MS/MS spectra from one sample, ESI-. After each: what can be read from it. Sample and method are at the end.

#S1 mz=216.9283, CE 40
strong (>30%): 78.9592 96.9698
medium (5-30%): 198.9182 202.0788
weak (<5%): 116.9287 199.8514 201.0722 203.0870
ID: Reads as inorganic or metal-containing ion. Confidence 0.80. RT = 5.7 min

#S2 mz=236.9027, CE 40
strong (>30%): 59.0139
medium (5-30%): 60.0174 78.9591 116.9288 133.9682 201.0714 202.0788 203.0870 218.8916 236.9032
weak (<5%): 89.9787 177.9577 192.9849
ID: Reads as inorganic or metal-containing ion. A better scan would help confirm this. Confidence 0.78. The spectrum may be mixed. RT = 5.8 min

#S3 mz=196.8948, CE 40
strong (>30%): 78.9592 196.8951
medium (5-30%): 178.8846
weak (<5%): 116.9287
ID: Reads as inorganic or metal-containing ion. Confidence 0.80. RT = 5.7 min

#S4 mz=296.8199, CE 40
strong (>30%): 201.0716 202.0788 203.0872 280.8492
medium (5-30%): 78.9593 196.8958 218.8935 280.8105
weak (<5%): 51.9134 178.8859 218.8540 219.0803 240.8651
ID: Reads as inorganic or metal-containing ion. A better scan would help confirm this. Confidence 0.78. RT = 5.7 min

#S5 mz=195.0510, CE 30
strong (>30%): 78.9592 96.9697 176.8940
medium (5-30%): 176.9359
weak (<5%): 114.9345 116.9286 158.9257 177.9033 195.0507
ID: Best ion formula, uncertain: C6H11O7-. The spectrum may be mixed. RT = 5.8 min

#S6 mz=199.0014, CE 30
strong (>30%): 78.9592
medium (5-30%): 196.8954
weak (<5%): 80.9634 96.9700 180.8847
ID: C4H8O7P-; most likely C4H9O7P as [M-H]-. No structure assigned. Confidence 0.75. The spectrum may be mixed. RT = 5.8 min.
Peak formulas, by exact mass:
78.9592 O3P- loss of C4H8O4
Chance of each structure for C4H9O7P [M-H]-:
0.17 Erythrose 4-phosphate, O=CC(O)C(O)COP(=O)(O)O
0.06 3-hydroxy-2-phosphonooxybutanoic acid, CC(O)C(OP(=O)(O)O)C(=O)O
0.06 [(3R,4S)-3,4-dihydroxyoxolan-2-yl] dihydrogen phosphate, O=P(O)(O)OC1OCC(O)C1O
0.71 other

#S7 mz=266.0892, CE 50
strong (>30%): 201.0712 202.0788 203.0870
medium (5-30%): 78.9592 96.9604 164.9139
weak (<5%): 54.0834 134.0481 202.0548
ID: Best ion formula, uncertain: C10H12N5O4-. Some main peaks are unassigned, so the spectrum may be mixed. The spectrum may be mixed. RT = 5.8 min

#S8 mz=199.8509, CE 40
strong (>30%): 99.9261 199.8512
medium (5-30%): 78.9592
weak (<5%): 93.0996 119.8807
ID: Reads as inorganic or metal-containing ion. Confidence 0.65. RT = 5.8 min

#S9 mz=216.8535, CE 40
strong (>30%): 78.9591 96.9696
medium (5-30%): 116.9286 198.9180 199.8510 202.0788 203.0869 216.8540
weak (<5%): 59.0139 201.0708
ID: Reads as inorganic or metal-containing ion. Confidence 0.80. The spectrum may be mixed. RT = 5.7 min

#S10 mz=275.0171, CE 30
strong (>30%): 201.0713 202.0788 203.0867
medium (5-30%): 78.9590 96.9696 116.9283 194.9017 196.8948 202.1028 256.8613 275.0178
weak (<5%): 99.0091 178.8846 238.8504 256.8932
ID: The ion is C6H12O10P-. Some main peaks are unassigned, so the spectrum may be mixed. The spectrum may be mixed. RT = 5.8 min

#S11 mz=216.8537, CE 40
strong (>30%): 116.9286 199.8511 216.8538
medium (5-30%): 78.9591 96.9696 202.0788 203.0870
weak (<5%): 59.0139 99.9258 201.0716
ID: Reads as inorganic or metal-containing ion. A better scan would help confirm this. Confidence 0.78. RT = 5.8 min

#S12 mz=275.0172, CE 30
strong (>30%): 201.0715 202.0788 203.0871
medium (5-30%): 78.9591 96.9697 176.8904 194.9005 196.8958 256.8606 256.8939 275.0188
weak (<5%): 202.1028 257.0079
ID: The ion is C6H12O10P-. Some main peaks are unassigned, so the spectrum may be mixed. RT = 5.7 min

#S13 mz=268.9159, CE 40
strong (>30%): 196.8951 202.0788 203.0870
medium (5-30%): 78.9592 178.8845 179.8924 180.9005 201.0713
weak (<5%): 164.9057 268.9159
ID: Reads as inorganic or metal-containing ion. Confidence 0.80. RT = 5.8 min

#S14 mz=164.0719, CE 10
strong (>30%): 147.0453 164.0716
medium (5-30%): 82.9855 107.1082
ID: C9H10NO2-; most likely C9H11NO2 as [M-H]-. No structure assigned. Confidence 0.83. RT = 5.8 min.
Peak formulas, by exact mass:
147.0453 C9H7O2- loss of NH3
164.0716 precursor
Chance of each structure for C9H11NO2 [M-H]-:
0.11 Phenylalanine, NC(Cc1ccccc1)C(=O)O
0.89 other

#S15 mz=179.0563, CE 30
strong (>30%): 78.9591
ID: Best ion formula, uncertain: C6H11O6-. A better scan would help confirm this. Some main peaks are unassigned, so the spectrum may be mixed. The spectrum may be mixed. RT = 5.8 min

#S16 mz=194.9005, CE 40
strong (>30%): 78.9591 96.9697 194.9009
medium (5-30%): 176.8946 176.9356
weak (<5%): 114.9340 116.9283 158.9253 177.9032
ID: Reads as inorganic or metal-containing ion. Confidence 0.80. The spectrum may be mixed. RT = 5.8 min

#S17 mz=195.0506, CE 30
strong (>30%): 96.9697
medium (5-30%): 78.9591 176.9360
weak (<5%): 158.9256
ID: Best ion formula, uncertain: C6H11O7-. Some main peaks are unassigned, so the spectrum may be mixed. RT = 5.7 min

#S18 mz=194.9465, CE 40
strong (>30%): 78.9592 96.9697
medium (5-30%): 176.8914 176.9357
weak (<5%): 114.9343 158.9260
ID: Reads as inorganic or metal-containing ion. Confidence 0.80. The spectrum may be mixed. RT = 5.8 min

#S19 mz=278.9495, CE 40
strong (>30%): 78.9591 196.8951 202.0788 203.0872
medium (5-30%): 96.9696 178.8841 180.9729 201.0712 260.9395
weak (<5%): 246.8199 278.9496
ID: No formula scored well. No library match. The spectrum may be mixed. RT = 5.8 min

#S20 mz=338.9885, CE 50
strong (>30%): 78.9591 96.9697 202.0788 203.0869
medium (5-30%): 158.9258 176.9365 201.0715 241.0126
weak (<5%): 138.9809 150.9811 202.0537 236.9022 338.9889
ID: Best ion formula, uncertain: C6H13O12P2-. Confidence 0.54. RT = 5.7 min.
Peak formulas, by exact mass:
78.9591 O3P-
96.9697 H2O4P-
241.0126 C6H10O8P- loss of H3PO4
338.9889 precursor
Chance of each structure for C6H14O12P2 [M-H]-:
0.45 1,6-di-O-phosphono-fructose, O=C(COP(=O)(O)O)C(O)C(O)C(O)COP(=O)(O)O
0.55 other

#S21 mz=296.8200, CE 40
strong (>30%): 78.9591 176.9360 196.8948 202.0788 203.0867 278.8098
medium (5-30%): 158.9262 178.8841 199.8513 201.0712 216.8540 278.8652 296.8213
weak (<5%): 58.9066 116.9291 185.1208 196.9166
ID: Reads as inorganic or metal-containing ion. Confidence 0.80. RT = 5.7 min

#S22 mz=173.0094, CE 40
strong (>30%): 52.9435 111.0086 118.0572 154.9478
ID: Best ion formula, uncertain: C6H5O6-. Some main peaks are unassigned, so the spectrum may be mixed. RT = 5.7 min

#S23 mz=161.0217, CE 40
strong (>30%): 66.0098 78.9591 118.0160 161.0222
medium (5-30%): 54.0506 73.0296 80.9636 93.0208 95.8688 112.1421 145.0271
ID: Mass differences fit HNCO to 118.0160. No formula scored well. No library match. RT = 5.7 min

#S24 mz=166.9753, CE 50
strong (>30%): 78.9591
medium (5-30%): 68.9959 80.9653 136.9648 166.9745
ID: C3H4O6P-; most likely C3H5O6P as [M-H]-. No structure assigned. Confidence 0.83. RT = 5.7 min.
Peak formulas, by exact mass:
78.9591 O3P- loss of C3H4O3
136.9648 C2H2O5P- loss of CH2O
166.9745 precursor
Chance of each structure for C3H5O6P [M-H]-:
0.10 O=P12OC(CO)C(O)(O1)O2
0.04 1,3-dioxol-4-yl dihydrogen phosphate, O=P(O)(O)OC1=COCO1
0.03 O=C1OP(=O)(O)OC1CO (in silico)
0.83 other

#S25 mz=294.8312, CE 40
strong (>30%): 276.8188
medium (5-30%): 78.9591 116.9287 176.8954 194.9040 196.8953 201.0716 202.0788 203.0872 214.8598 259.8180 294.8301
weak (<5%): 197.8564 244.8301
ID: Reads as inorganic or metal-containing ion. A better scan would help confirm this. Confidence 0.78. RT = 5.8 min

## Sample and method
Instrument: Thermo Orbitrap Exploris 120
Preparation in this study: Cells extracted with cold 80% methanol, sonicated, dried under nitrogen and reconstituted. HILIC ( Atlantis Premier BEH Z-HILIC) on Orbitrap Exploris 120, negative ESI, m/z 70-1050, MS2 HCD.
Run type: pooled QC
Sample: material: Colon; chromatography: HILIC; Atlantis Premier BEH Z-HILIC Column (2.1 × 100 mm, 1.7 μm)
Data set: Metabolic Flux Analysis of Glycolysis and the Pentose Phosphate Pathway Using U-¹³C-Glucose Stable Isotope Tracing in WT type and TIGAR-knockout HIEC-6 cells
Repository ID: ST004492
